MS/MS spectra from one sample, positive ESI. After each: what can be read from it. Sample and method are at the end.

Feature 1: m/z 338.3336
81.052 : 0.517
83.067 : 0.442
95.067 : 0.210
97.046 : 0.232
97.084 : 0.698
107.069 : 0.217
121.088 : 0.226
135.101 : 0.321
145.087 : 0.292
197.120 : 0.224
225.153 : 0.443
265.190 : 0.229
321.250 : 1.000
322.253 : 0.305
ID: Fragments with one fitting formula: 135.101 C6H15O3+. Formula: undetermined. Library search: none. Retention 351 s.

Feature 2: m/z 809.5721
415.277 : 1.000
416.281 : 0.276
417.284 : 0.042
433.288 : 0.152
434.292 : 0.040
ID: Ion formula probably C48H80NaO8+. What was isolated is the M+2 isotope of that ion. Retention 352 s.

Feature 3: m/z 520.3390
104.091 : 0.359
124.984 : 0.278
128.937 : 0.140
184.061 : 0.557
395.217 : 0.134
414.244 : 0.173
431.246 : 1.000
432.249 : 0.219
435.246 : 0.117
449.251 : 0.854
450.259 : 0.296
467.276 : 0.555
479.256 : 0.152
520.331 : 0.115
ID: Composition C26H51NO7P+; not identified further. This scan alone may not settle the call. Retention 356 s.

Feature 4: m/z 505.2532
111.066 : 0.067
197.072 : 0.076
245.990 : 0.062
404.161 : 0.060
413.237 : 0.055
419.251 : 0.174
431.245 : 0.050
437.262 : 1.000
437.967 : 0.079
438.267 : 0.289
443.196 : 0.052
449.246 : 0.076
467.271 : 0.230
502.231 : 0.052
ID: Precursor loses C3H2O3 to 419.251. Fragments with one fitting formula: 111.066 C4H7N4+. Formula: undetermined. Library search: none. Retention 356 s.

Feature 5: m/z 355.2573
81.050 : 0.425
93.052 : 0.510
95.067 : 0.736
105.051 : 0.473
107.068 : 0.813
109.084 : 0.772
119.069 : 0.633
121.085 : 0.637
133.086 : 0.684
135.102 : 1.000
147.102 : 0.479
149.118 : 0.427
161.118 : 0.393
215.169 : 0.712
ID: Fragments with one fitting formula: 161.118 C8H17O3+, 149.118 C7H17O3+, 147.102 C7H15O3+, 135.102 C6H15O3+, 133.086 C6H13O3+, 121.085 C5H13O3+, 119.069 C5H11O3+. Formula: undetermined. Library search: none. Retention 359 s.

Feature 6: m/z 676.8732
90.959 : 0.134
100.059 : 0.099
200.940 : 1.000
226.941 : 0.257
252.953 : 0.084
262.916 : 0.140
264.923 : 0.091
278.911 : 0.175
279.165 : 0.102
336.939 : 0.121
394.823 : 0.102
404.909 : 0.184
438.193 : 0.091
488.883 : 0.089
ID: Reads as inorganic or metal-containing ion. Estimated probability 0.65. Retention 371 s.

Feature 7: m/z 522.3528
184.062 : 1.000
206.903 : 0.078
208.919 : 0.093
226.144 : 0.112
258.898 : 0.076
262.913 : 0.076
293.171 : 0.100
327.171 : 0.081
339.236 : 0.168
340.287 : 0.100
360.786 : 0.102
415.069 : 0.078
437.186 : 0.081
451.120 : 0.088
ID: Ion formula probably C26H53NO7P+. This scan alone may not settle the call. Much of the strong signal is not assigned to this ion. Retention 378 s.

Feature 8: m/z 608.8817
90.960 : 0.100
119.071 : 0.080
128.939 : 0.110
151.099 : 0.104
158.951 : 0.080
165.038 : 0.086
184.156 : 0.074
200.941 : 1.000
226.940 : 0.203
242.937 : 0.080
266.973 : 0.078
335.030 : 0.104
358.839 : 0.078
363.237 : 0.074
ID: Reads as inorganic or metal-containing ion. This scan alone may not settle the call. Estimated probability 0.69. Retention 380 s.

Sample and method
Acquired on: maXis
Run details: run type: medium control; extract: methanol; time: 72 h anaerobic incubation; strain: Lactobacillus gasseri EX336960VC06; method: polar C18 reverse phase, positive ESI, maXis Q-ToF; medium: reinforced clostridial medium with bile salts
Title: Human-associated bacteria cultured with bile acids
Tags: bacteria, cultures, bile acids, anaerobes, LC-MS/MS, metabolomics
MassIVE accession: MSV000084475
